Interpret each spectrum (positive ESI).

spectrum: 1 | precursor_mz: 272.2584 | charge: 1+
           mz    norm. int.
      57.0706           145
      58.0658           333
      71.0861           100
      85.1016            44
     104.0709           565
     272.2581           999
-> Low-mass fragments fit 104.0709 C4H10NO2+, 85.1016 C6H13+, 71.0861 C5H11+. Elutes at 4.5 min.

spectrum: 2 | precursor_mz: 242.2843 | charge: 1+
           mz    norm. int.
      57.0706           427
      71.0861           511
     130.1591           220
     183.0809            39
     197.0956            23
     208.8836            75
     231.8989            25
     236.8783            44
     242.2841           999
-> Low-mass fragments fit 130.1591 C8H20N+, 71.0861 C5H11+. Elutes at 4.6 min.

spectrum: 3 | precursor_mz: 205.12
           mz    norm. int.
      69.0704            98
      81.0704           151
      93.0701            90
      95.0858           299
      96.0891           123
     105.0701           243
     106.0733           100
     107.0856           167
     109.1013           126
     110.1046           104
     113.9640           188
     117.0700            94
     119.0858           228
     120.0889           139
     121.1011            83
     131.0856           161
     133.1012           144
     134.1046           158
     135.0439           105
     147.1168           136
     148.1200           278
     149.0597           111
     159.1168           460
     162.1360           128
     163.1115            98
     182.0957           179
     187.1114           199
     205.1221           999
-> Low-mass fragments fit 133.1012 C10H13+, 131.0856 C10H11+, 109.1013 C8H13+, 107.0856 C8H11+, 95.0858 C7H11+, 93.0701 C7H9+, 81.0704 C6H9+, 69.0704 C5H9+. Elutes at 4.5 min.

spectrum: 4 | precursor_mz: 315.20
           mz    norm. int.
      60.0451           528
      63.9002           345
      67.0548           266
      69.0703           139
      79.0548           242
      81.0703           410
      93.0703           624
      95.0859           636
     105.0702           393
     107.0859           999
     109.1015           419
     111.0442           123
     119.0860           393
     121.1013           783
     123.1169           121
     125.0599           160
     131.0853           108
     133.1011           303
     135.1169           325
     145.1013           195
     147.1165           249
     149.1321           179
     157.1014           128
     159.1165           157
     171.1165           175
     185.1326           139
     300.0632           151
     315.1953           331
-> Low-mass fragments fit 149.1321 C11H17+, 135.1169 C10H15+, 125.0599 C7H9O2+, 123.1169 C9H15+, 111.0442 C6H7O2+, 109.1015 C8H13+, 107.0859 C8H11+, 105.0702 C8H9+, 95.0859 C7H11+, 93.0703 C7H9+, 81.0703 C6H9+, 79.0548 C6H7+, 69.0703 C5H9+, 67.0548 C5H7+. Elutes at 4.6 min.

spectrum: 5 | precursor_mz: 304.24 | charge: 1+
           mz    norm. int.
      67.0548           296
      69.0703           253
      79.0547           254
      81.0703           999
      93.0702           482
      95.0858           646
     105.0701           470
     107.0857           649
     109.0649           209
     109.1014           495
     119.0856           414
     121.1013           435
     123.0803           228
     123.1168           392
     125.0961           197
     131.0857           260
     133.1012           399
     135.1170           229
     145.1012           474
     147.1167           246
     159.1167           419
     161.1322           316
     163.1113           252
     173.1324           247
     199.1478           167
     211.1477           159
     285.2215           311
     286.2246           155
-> Low-mass fragments fit 173.1324 C13H17+, 161.1322 C12H17+, 159.1167 C12H15+, 147.1167 C11H15+, 145.1012 C11H13+, 135.1170 C10H15+, 133.1012 C10H13+, 131.0857 C10H11+, 125.0961 C8H13O+, 123.1168 C9H15+, 123.0803 C8H11O+, 119.0856 C9H11+, 109.1014 C8H13+, 109.0649 C7H9O+, 107.0857 C8H11+, 105.0701 C8H9+, 95.0858 C7H11+, 93.0702 C7H9+, 81.0703 C6H9+, 79.0547 C6H7+, 69.0703 C5H9+, 67.0548 C5H7+. Elutes at 4.5 min.

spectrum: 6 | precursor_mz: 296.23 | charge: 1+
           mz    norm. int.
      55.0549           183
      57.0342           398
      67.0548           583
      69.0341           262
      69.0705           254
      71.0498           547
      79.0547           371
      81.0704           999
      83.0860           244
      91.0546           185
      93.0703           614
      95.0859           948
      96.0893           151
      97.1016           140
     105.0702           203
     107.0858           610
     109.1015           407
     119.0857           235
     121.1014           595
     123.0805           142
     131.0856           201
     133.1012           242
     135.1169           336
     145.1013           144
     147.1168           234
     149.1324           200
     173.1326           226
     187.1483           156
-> The ion is C18H31O3+. The selected precursor is its M+1 isotope peak. Elutes at 4.5 min.

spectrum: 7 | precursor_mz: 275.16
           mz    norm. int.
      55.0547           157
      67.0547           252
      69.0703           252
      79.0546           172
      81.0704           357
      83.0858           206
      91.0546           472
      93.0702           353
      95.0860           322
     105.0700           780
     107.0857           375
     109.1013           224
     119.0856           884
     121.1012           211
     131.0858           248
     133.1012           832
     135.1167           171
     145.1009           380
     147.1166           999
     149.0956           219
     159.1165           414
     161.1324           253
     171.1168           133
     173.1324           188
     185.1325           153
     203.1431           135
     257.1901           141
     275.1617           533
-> Low-mass fragments fit 161.1324 C12H17+, 147.1166 C11H15+, 135.1167 C10H15+, 133.1012 C10H13+, 119.0856 C9H11+, 109.1013 C8H13+, 107.0857 C8H11+, 105.0700 C8H9+, 95.0860 C7H11+, 93.0702 C7H9+, 83.0858 C6H11+, 81.0704 C6H9+, 79.0546 C6H7+, 69.0703 C5H9+, 67.0547 C5H7+, 55.0547 C4H7+. Elutes at 4.5 min.

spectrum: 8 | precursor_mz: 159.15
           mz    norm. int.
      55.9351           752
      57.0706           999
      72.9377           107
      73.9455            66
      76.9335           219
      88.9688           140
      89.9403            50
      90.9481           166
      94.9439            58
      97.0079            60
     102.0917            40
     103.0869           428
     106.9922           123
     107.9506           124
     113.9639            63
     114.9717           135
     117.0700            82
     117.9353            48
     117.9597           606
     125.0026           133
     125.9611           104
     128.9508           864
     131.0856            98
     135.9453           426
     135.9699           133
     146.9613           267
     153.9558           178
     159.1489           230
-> Low-mass fragments fit 103.0869 C4H11N2O+. Elutes at 4.5 min.

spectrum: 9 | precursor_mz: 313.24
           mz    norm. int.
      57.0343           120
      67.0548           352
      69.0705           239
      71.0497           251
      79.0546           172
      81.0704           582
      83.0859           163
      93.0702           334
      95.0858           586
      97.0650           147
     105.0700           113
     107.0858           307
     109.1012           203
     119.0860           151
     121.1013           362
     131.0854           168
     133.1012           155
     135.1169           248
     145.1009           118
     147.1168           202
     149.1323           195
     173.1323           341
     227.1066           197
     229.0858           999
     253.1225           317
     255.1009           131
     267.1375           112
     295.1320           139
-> Low-mass fragments fit 149.1323 C11H17+, 135.1169 C10H15+, 109.1012 C8H13+, 107.0858 C8H11+, 105.0700 C8H9+, 97.0650 C6H9O+, 95.0858 C7H11+, 93.0702 C7H9+, 83.0859 C6H11+, 81.0704 C6H9+, 79.0546 C6H7+, 71.0497 C4H7O+, 69.0705 C5H9+, 67.0548 C5H7+. Elutes at 4.5 min.

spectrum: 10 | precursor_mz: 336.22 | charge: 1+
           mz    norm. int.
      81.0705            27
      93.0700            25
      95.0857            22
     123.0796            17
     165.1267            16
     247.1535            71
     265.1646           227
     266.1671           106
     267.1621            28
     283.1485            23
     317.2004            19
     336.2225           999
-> Low-mass fragments fit 95.0857 C7H11+, 93.0700 C7H9+, 81.0705 C6H9+. Elutes at 4.5 min.

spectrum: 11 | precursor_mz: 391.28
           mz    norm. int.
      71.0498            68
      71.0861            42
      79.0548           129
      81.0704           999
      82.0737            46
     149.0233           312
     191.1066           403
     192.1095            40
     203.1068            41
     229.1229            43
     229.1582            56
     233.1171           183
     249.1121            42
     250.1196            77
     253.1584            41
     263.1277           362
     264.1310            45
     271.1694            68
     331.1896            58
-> Low-mass fragments fit 81.0704 C6H9+, 79.0548 C6H7+, 71.0498 C4H7O+. Elutes at 4.6 min.

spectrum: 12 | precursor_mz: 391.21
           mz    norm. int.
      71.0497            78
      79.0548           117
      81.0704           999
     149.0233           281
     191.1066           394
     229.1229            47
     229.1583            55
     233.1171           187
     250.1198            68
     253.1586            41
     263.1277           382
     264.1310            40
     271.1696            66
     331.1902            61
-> Low-mass fragments fit 81.0704 C6H9+, 79.0548 C6H7+, 71.0497 C4H7O+. Elutes at 4.6 min.

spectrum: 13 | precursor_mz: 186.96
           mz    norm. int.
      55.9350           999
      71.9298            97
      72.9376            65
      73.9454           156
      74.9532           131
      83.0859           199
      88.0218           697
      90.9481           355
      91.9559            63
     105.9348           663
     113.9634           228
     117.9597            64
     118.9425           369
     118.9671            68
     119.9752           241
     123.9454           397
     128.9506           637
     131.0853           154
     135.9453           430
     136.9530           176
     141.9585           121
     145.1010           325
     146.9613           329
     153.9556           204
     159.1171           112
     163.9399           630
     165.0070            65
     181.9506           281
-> Likely inorganic or metal-containing ion. Elutes at 4.4 min.

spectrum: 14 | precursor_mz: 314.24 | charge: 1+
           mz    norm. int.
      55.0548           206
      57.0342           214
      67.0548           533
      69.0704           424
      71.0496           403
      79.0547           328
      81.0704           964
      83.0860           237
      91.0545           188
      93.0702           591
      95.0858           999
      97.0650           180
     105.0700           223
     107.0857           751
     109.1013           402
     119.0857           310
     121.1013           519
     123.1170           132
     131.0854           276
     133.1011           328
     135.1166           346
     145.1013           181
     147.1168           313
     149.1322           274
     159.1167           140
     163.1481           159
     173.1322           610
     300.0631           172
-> Low-mass fragments fit 109.1013 C8H13+, 107.0857 C8H11+, 105.0700 C8H9+, 97.0650 C6H9O+, 95.0858 C7H11+, 93.0702 C7H9+, 91.0545 C7H7+, 83.0860 C6H11+, 81.0704 C6H9+, 79.0547 C6H7+, 71.0496 C4H7O+, 69.0704 C5H9+, 67.0548 C5H7+, 55.0548 C4H7+. Possible markers: 91.0545 (benzyl or tropylium). Elutes at 4.5 min.

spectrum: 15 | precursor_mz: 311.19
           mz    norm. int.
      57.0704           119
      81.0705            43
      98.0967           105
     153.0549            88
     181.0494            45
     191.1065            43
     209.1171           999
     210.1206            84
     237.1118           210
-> Low-mass fragments fit 98.0967 C6H12N+, 57.0704 C4H9+. Elutes at 4.5 min.

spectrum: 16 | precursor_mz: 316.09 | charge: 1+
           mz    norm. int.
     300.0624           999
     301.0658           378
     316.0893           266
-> Ion C17H15O6+, likely [M+H]+ of C17H14O6; structure open. Likely class: Flavonoids. The selected precursor is its M+1 isotope peak. Elutes at 4.4 min.

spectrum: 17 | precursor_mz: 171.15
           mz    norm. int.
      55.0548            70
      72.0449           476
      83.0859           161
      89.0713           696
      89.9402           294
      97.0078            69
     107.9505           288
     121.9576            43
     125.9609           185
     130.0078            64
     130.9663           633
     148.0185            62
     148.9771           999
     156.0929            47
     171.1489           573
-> Low-mass fragments fit 89.0713 C3H9N2O+, 83.0859 C6H11+, 72.0449 C3H6NO+, 55.0548 C4H7+. Elutes at 4.4 min.

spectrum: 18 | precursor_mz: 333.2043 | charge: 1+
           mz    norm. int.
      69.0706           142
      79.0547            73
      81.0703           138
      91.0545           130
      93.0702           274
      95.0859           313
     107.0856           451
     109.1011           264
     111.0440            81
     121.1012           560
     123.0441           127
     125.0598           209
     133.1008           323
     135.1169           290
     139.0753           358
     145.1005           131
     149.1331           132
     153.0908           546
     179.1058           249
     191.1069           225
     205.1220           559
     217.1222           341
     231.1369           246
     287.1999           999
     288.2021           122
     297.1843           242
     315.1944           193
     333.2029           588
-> Low-mass fragments fit 149.1331 C11H17+, 135.1169 C10H15+, 133.1008 C10H13+, 125.0598 C7H9O2+, 123.0441 C7H7O2+, 111.0440 C6H7O2+, 109.1011 C8H13+, 107.0856 C8H11+, 95.0859 C7H11+, 93.0702 C7H9+, 91.0545 C7H7+, 81.0703 C6H9+, 79.0547 C6H7+. Elutes at 4.4 min.

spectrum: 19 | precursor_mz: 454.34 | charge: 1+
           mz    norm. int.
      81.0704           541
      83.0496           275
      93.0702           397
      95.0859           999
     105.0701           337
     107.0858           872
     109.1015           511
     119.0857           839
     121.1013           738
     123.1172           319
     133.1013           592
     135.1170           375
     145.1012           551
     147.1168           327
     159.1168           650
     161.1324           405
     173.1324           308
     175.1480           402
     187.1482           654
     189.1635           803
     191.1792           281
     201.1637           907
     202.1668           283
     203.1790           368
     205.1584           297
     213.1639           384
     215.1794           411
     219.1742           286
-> The ion is C30H45O3+. The selected precursor is its M+1 isotope peak. Elutes at 4.6 min.

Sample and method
Source: Euphorbiaceae
Mass spectrometer: Q-Exactive Plus
Preparation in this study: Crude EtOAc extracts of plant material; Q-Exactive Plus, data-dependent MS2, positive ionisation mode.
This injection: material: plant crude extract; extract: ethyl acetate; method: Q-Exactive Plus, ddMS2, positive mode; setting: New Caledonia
Data set: New Caledonian Euphorbiaceae part1
